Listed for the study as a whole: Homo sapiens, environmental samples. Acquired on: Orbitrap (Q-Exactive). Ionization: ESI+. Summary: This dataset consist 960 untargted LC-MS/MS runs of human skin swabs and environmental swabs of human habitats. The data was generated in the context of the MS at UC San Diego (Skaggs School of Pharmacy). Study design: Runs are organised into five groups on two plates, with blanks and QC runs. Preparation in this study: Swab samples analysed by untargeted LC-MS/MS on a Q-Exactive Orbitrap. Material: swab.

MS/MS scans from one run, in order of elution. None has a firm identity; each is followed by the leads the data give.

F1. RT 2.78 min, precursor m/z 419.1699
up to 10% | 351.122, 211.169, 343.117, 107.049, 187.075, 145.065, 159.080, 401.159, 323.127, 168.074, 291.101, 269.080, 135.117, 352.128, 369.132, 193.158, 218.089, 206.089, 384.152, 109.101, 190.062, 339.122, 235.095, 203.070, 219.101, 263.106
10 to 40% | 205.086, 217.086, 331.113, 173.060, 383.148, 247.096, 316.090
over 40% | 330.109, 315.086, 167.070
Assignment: Likely syringaresinol, COc1cc(C2OCC3C(c4cc(OC)c(O)c(OC)c4)OCC23)cc(OC)c1O or a close isomer (C22H26O8, [M+H]+).
Ranked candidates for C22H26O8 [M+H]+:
- syringaresinol, COc1cc(C2OCC3C(c4cc(OC)c(O)c(OC)c4)OCC23)cc(OC)c1O: 44%
- none of these: 56%
Assigned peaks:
- 107.049 = C7H7O+
- 109.101 = C8H13+
- 135.117 = C10H15+
- 145.065 = C10H9O+
- 159.080 = C11H11O+
- 167.070 = C9H11O3+
- 173.060 = C11H9O2+
- 187.075 = C12H11O2+
- 193.158 = C13H21O+
- 205.086 = C12H13O3+
- 217.086 = C13H13O3+
- 247.096 = C14H15O4+ (loss of C8H12O4)
- 269.080 = C16H13O4+ (loss of C6H14O4)
- 291.101 = C19H15O3+ (loss of C3H12O5)
- 315.086 = C17H15O6+ (loss of C5H12O2)
- 323.127 = C20H19O4+ (loss of C2H8O4)
- 330.109 = C18H18O6+•
- 339.122 = C20H19O5+ (loss of C2H8O3)
- 343.117 = C19H19O6+ (loss of C3H8O2)
- 351.122 = C21H19O5+ (loss of CH8O3)
- 369.132 = C21H21O6+ (loss of CH6O2)
- 383.148 = C22H23O6+ (loss of 2 H2O)
- 401.159 = C22H25O7+ (loss of H2O)

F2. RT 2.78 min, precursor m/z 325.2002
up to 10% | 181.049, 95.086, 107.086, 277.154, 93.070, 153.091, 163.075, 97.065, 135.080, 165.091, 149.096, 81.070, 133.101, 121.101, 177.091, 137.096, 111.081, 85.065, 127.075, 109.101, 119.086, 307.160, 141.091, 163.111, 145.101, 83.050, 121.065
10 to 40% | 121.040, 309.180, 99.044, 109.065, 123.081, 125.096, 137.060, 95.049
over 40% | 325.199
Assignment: Low-mass fragments fit 145.101 C11H13+, 133.101 C10H13+, 121.101 C9H13+, 119.086 C9H11+, 111.081 C7H11O+, 109.101 C8H13+, 109.065 C7H9O+, 107.086 C8H11+, 99.044 C5H7O2+, 97.065 C6H9O+, 95.086 C7H11+, 95.049 C6H7O+, 93.070 C7H9+, 85.065 C5H9O+, 83.050 C5H7O+, 81.070 C6H9+. No formula scored well. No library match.

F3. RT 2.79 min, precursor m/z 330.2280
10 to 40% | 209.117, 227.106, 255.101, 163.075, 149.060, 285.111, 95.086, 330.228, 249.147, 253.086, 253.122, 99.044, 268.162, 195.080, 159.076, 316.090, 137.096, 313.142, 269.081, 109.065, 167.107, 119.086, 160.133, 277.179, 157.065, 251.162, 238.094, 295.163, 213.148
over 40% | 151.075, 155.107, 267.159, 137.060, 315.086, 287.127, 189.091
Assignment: Ion C17H32NO5+, likely [M+NH4]+ of C17H28O5; structure open. A better scan would help confirm this.
Assigned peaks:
- 95.086 = C7H11+
- 99.044 = C5H7O2+
- 109.065 = C7H9O+
- 119.086 = C9H11+
- 137.060 = C8H9O2+ (loss of C9H23NO3)
- 137.096 = C9H13O+ (loss of C8H19NO4)
- 149.060 = C9H9O2+ (loss of C8H23NO3)
- 151.075 = C9H11O2+ (loss of C8H21NO3)
- 155.107 = C9H15O2+ (loss of C8H17NO3)
- 157.065 = C11H9O+ (loss of C6H23NO4)
- 160.133 = C8H18NO2+ (loss of C9H14O3)
- 163.075 = C10H11O2+ (loss of C7H21NO3)
- 167.107 = C10H15O2+ (loss of C7H17NO3)
- 213.148 = C12H21O3+ (loss of C5H11NO2)
- 249.147 = C15H21O3+ (loss of C2H11NO2)
- 267.159 = C15H23O4+ (loss of C2H9NO)
- 277.179 = C17H25O3+ (loss of 2 H2O + NH3)
- 330.228 = precursor

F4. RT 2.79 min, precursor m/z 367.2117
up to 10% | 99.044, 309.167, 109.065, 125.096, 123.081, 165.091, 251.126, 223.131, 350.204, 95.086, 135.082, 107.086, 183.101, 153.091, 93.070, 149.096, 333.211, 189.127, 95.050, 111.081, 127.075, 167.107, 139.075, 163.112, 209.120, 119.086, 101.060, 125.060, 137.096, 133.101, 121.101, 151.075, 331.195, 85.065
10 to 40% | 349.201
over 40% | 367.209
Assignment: Tentative composition C18H32NaO6+.
Assigned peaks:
- 85.065 = C5H9O+
- 93.070 = C7H9+
- 95.050 = C6H7O+
- 95.086 = C7H11+
- 99.044 = C5H7O2+
- 101.060 = C5H9O2+
- 107.086 = C8H11+
- 109.065 = C7H9O+
- 111.081 = C7H11O+
- 119.086 = C9H11+
- 121.101 = C9H13+
- 125.060 = C7H9O2+
- 127.075 = C7H11O2+
- 133.101 = C10H13+
- 137.096 = C9H13O+
- 139.075 = C8H11O2+
- 149.096 = C10H13O+
- 151.075 = C9H11O2+
- 153.091 = C9H13O2+
- 163.112 = C11H15O+
- 165.091 = C10H13O2+
- 167.107 = C10H15O2+
- 183.101 = C10H15O3+ (loss of C8H17NaO3)
- 189.127 = C13H17O+ (loss of C5H15NaO5)
- 223.131 = C11H20NaO3+ (loss of C7H12O3)
- 251.126 = C12H20NaO4+ (loss of C6H12O2)
- 309.167 = C15H26NaO5+ (loss of C3H6O)
- 367.209 = precursor

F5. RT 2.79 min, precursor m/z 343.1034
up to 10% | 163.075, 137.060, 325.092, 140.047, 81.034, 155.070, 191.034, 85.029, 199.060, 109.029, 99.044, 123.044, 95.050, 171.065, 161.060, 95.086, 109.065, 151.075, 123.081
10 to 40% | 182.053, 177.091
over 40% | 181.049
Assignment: Tentative composition C15H19O9+. A better scan would help confirm this.
Ranked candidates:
- COc1cc(C(=O)OCC2OC(O)C(O)C(O)C2O)cc(OC)c1O as [M+H-H2O]+: 27%
- COc1cc2cc(OC)c1OC1OC(COC2=O)C(O)C(O)C1O as [M+H]+: 4%
- Benzoic acid + 1O, 2MeO, O-Hex, COc1cc(C(=O)OC2OC(CO)C(O)C(O)C2O)cc(OC)c1O as [M+H-H2O]+: 3%
- none of these: 66%
Assigned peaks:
- 81.034 = C5H5O+
- 85.029 = C4H5O2+
- 137.060 = C8H9O2+
- 155.070 = C8H11O3+ (loss of C7H8O6)
- 163.075 = C10H11O2+ (loss of C5H8O7)
- 177.091 = C11H13O2+ (loss of C4H6O7)
- 181.049 = C9H9O4+ (loss of C6H10O5)
- 191.034 = C10H7O4+ (loss of C5H12O5)
- 325.092 = C15H17O8+ (loss of H2O)

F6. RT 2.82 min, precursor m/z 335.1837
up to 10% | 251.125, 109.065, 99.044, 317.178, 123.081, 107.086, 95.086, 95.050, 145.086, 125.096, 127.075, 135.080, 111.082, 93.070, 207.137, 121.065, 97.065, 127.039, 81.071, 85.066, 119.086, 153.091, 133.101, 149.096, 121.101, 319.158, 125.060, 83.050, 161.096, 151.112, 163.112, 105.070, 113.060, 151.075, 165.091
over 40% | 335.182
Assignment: Ion C17H28NaO5+, likely [M+Na]+ of C17H28O5; structure open. A better scan would help confirm this.
Assigned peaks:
- 81.071 = C6H9+
- 83.050 = C5H7O+
- 93.070 = C7H9+
- 95.050 = C6H7O+
- 95.086 = C7H11+
- 97.065 = C6H9O+
- 99.044 = C5H7O2+
- 105.070 = C8H9+
- 107.086 = C8H11+
- 109.065 = C7H9O+
- 113.060 = C6H9O2+
- 119.086 = C9H11+
- 121.065 = C8H9O+
- 121.101 = C9H13+
- 125.060 = C7H9O2+
- 127.039 = C6H7O3+
- 127.075 = C7H11O2+
- 133.101 = C10H13+
- 135.080 = C9H11O+
- 145.086 = C7H13O3+ (loss of C10H15NaO2)
- 149.096 = C10H13O+ (loss of C7H15NaO4)
- 151.075 = C9H11O2+ (loss of C8H17NaO3)
- 151.112 = C10H15O+ (loss of C7H13NaO4)
- 153.091 = C9H13O2+ (loss of C8H15NaO3)
- 161.096 = C11H13O+ (loss of C6H15NaO4)
- 163.112 = C11H15O+ (loss of C6H13NaO4)
- 165.091 = C10H13O2+ (loss of C7H15NaO3)
- 207.137 = C13H19O2+ (loss of C4H9NaO3)
- 251.125 = C12H20NaO4+ (loss of C5H8O)
- 335.182 = precursor

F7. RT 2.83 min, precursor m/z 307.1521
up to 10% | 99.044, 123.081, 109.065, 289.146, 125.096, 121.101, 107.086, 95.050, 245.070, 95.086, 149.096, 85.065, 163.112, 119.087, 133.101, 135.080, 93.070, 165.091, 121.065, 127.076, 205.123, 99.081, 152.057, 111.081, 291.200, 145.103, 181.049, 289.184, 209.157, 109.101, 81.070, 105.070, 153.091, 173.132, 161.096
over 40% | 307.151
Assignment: Ion C15H24NaO5+, likely [M+Na]+ of C15H24O5; structure open.
Assigned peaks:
- 81.070 = C6H9+
- 85.065 = C5H9O+
- 93.070 = C7H9+
- 95.050 = C6H7O+
- 95.086 = C7H11+
- 99.044 = C5H7O2+
- 99.081 = C6H11O+
- 105.070 = C8H9+
- 107.086 = C8H11+
- 109.065 = C7H9O+ (loss of C8H15NaO4)
- 109.101 = C8H13+ (loss of C7H11NaO5)
- 111.081 = C7H11O+ (loss of C8H13NaO4)
- 121.065 = C8H9O+ (loss of C7H15NaO4)
- 121.101 = C9H13+ (loss of C6H11NaO5)
- 127.076 = C7H11O2+ (loss of C8H13NaO3)
- 133.101 = C10H13+ (loss of C5H11NaO5)
- 135.080 = C9H11O+ (loss of C6H13NaO4)
- 149.096 = C10H13O+ (loss of C5H11NaO4)
- 153.091 = C9H13O2+ (loss of C6H11NaO3)
- 161.096 = C11H13O+ (loss of C4H11NaO4)
- 163.112 = C11H15O+ (loss of C4H9NaO4)
- 165.091 = C10H13O2+ (loss of C5H11NaO3)
- 173.132 = C13H17+ (loss of C2H7NaO5)
- 181.049 = C9H9O4+ (loss of C6H15NaO)
- 205.123 = C13H17O2+ (loss of C2H7NaO3)
- 307.151 = precursor

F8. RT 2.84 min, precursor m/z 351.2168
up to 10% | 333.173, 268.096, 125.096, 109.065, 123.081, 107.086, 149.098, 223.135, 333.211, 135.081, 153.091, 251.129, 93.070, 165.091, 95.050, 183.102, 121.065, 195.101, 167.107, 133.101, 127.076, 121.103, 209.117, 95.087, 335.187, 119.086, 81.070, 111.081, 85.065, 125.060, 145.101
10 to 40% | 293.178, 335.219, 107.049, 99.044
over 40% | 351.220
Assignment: Low-mass fragments fit 145.101 C11H13+, 133.101 C10H13+, 127.076 C7H11O2+, 125.060 C7H9O2+, 121.065 C8H9O+, 119.086 C9H11+, 111.081 C7H11O+, 109.065 C7H9O+, 107.086 C8H11+, 107.049 C7H7O+, 99.044 C5H7O2+, 95.050 C6H7O+, 93.070 C7H9+, 85.065 C5H9O+, 81.070 C6H9+. No formula scored well. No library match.

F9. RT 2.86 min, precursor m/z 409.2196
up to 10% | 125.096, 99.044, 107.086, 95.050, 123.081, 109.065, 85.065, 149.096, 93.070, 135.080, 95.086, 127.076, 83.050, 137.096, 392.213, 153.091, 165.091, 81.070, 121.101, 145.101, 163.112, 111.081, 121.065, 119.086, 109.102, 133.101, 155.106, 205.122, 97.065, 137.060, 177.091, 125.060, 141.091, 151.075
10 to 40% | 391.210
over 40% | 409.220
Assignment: Ion C20H34NaO7+, likely [M+Na]+ of C20H34O7; structure open.
Assigned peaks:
- 81.070 = C6H9+
- 83.050 = C5H7O+
- 85.065 = C5H9O+
- 93.070 = C7H9+
- 95.050 = C6H7O+
- 95.086 = C7H11+
- 97.065 = C6H9O+
- 99.044 = C5H7O2+
- 107.086 = C8H11+
- 109.065 = C7H9O+
- 109.102 = C8H13+
- 111.081 = C7H11O+
- 119.086 = C9H11+
- 121.065 = C8H9O+
- 121.101 = C9H13+
- 125.060 = C7H9O2+
- 127.076 = C7H11O2+
- 133.101 = C10H13+
- 135.080 = C9H11O+
- 137.060 = C8H9O2+
- 137.096 = C9H13O+
- 141.091 = C8H13O2+
- 145.101 = C11H13+
- 149.096 = C10H13O+
- 151.075 = C9H11O2+
- 153.091 = C9H13O2+
- 155.106 = C9H15O2+
- 163.112 = C11H15O+
- 165.091 = C10H13O2+
- 177.091 = C11H13O2+
- 205.122 = C13H17O2+
- 391.210 = C20H32NaO6+ (loss of H2O)
- 409.220 = precursor

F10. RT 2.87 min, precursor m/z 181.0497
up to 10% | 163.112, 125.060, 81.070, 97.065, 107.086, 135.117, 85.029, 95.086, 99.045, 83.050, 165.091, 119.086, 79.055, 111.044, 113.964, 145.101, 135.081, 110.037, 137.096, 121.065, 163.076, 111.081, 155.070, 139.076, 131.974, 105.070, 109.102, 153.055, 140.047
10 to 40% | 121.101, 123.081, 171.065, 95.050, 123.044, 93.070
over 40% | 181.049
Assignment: Ion formula C9H9O4+; adduct and structure open.

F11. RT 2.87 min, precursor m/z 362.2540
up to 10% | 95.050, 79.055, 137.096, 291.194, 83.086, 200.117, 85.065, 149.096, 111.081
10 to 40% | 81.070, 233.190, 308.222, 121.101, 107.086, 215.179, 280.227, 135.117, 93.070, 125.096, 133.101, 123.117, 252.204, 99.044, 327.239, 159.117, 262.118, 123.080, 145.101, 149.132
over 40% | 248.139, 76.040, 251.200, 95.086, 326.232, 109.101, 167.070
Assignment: Ion C18H36NO6+, likely [M+H]+ of C18H35NO6; structure open. Likely class: Carboxylic acids and derivatives. A better scan would help confirm this.
Ranked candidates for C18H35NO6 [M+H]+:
- O=C(O)CNC(=O)CCCCCCCC(O)C(O)CCCCCCO (in silico): 16%
- none of these: 84%
Assigned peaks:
- 76.040 = C2H6NO2+
- 79.055 = C6H7+
- 81.070 = C6H9+
- 83.086 = C6H11+
- 85.065 = C5H9O+
- 93.070 = C7H9+
- 95.050 = C6H7O+
- 95.086 = C7H11+
- 99.044 = C5H7O2+
- 107.086 = C8H11+
- 109.101 = C8H13+
- 111.081 = C7H11O+
- 121.101 = C9H13+
- 123.117 = C9H15+
- 133.101 = C10H13+
- 135.117 = C10H15+
- 137.096 = C9H13O+
- 145.101 = C11H13+
- 149.096 = C10H13O+
- 149.132 = C11H17+
- 159.117 = C12H15+
- 167.070 = C9H11O3+ (loss of C9H25NO3)
- 215.179 = C16H23+ (loss of C2H13NO6)
- 233.190 = C16H25O+ (loss of C2H11NO5)
- 251.200 = C16H27O2+ (loss of C2H9NO4)
- 280.227 = C17H30NO2+ (loss of CH6O4)
- 291.194 = C18H27O3+ (loss of H9NO3)
- 308.222 = C18H30NO3+ (loss of 3 H2O)
- 326.232 = C18H32NO4+ (loss of 2 H2O)

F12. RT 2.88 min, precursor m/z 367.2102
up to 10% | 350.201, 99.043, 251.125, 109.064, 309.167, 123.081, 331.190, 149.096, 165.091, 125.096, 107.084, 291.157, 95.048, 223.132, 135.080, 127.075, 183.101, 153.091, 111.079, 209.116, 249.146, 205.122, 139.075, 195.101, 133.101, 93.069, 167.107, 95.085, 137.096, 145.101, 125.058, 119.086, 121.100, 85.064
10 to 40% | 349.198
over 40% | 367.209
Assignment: Tentative composition C18H32NaO6+.
Assigned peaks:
- 85.064 = C5H9O+
- 119.086 = C9H11+
- 125.058 = C5H10NaO2+
- 127.075 = C7H11O2+
- 133.101 = C10H13+
- 135.080 = C9H11O+
- 137.096 = C9H13O+
- 139.075 = C8H11O2+
- 145.101 = C11H13+
- 149.096 = C10H13O+
- 153.091 = C9H13O2+
- 165.091 = C10H13O2+
- 167.107 = C10H15O2+
- 183.101 = C10H15O3+ (loss of C8H17NaO3)
- 195.101 = C11H15O3+ (loss of C7H17NaO3)
- 209.116 = C12H17O3+ (loss of C6H15NaO3)
- 223.132 = C13H19O3+ (loss of C5H13NaO3)
- 249.146 = C13H22NaO3+ (loss of C5H10O3)
- 251.125 = C12H20NaO4+ (loss of C6H12O2)
- 291.157 = C15H24NaO4+ (loss of C3H8O2)
- 309.167 = C15H26NaO5+ (loss of C3H6O)
- 349.198 = C18H30NaO5+ (loss of H2O)
- 367.209 = precursor

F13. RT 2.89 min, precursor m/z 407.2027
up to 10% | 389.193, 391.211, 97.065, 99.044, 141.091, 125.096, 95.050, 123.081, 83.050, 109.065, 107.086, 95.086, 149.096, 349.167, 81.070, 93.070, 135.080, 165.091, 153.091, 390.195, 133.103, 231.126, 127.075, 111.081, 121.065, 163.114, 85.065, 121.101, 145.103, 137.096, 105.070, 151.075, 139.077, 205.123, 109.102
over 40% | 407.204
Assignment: Ion C20H32NaO7+, likely [M+Na]+ of C20H32O7; structure open. A better scan would help confirm this.
Assigned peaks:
- 81.070 = C6H9+
- 83.050 = C5H7O+
- 85.065 = C5H9O+
- 93.070 = C7H9+
- 95.050 = C6H7O+
- 95.086 = C7H11+
- 97.065 = C6H9O+
- 99.044 = C5H7O2+
- 105.070 = C8H9+
- 107.086 = C8H11+
- 109.065 = C7H9O+
- 109.102 = C8H13+
- 111.081 = C7H11O+
- 121.065 = C8H9O+
- 121.101 = C9H13+
- 127.075 = C7H11O2+
- 135.080 = C9H11O+
- 137.096 = C9H13O+
- 141.091 = C8H13O2+
- 149.096 = C10H13O+
- 151.075 = C9H11O2+
- 153.091 = C9H13O2+
- 165.091 = C10H13O2+
- 205.123 = C13H17O2+
- 389.193 = C20H30NaO6+ (loss of H2O)
- 407.204 = precursor

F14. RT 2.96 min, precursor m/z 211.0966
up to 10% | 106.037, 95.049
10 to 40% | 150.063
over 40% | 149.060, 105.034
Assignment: Likely 2-(2-Hydroxyethoxy)ethyl benzoate, O=C(OCCOCCO)c1ccccc1 (C11H14O4, [M+H]+). Likely class: Benzene and substituted derivatives.
Ranked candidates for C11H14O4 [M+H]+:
- 2-(2-Hydroxyethoxy)ethyl benzoate, O=C(OCCOCCO)c1ccccc1: 76%
- none of these: 24%
Assigned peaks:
- 105.034 = C7H5O+ benzoyl
- 149.060 = C9H9O2+ (loss of C2H6O2)

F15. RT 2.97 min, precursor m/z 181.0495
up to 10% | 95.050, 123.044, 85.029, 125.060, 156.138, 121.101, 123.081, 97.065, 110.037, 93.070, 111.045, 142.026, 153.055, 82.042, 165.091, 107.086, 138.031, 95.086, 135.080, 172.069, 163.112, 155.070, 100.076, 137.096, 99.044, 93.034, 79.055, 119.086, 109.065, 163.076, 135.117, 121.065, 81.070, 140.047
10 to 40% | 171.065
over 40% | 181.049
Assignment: Ion formula C9H9O4+; adduct and structure open. May be an in-source fragment.
Assigned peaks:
- 79.055 = C6H7+ (loss of C3H2O4)
- 81.070 = C6H9+ (loss of C3O4)
- 85.029 = C4H5O2+ (loss of C5H4O2)
- 93.034 = C6H5O+ (loss of C3H4O3)
- 93.070 = C7H9+ (loss of C2O4)
- 95.050 = C6H7O+ (loss of C3H2O3)
- 97.065 = C6H9O+ (loss of C3O3)
- 99.044 = C5H7O2+ (loss of C4H2O2)
- 109.065 = C7H9O+ (loss of C2O3)
- 110.037 = C6H6O2+•
- 111.045 = C6H7O2+ (loss of C3H2O2)
- 123.044 = C7H7O2+ (loss of C2H2O2)
- 125.060 = C7H9O2+ (loss of C2O2)
- 138.031 = C7H6O3+•
- 142.026 = C6H6O4+•
- 153.055 = C8H9O3+ (loss of CO)
- 181.049 = precursor

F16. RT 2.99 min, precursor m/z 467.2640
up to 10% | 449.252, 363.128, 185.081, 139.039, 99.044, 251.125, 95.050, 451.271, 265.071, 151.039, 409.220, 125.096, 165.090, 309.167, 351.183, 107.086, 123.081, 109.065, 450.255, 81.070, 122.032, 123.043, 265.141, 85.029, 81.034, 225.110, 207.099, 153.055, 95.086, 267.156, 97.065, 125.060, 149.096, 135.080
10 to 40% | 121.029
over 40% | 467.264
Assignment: Ion C23H40NaO8+, likely [M+Na]+ of C23H40O8; structure open. A better scan would help confirm this.
Assigned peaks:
- 81.034 = C5H5O+
- 81.070 = C6H9+
- 85.029 = C4H5O2+
- 95.050 = C6H7O+
- 95.086 = C7H11+
- 97.065 = C6H9O+
- 99.044 = C5H7O2+
- 107.086 = C8H11+
- 109.065 = C7H9O+
- 121.029 = C7H5O2+
- 123.043 = C7H7O2+
- 125.060 = C7H9O2+
- 135.080 = C9H11O+
- 139.039 = C7H7O3+
- 149.096 = C10H13O+
- 151.039 = C8H7O3+
- 153.055 = C8H9O3+
- 165.090 = C10H13O2+
- 185.081 = C9H13O4+
- 207.099 = C10H16NaO3+
- 225.110 = C10H18NaO4+
- 251.125 = C12H20NaO4+
- 265.141 = C13H22NaO4+
- 267.156 = C13H24NaO4+
- 309.167 = C15H26NaO5+ (loss of C8H14O3)
- 409.220 = C20H34NaO7+ (loss of C3H6O)
- 449.252 = C23H38NaO7+ (loss of H2O)
- 467.264 = precursor
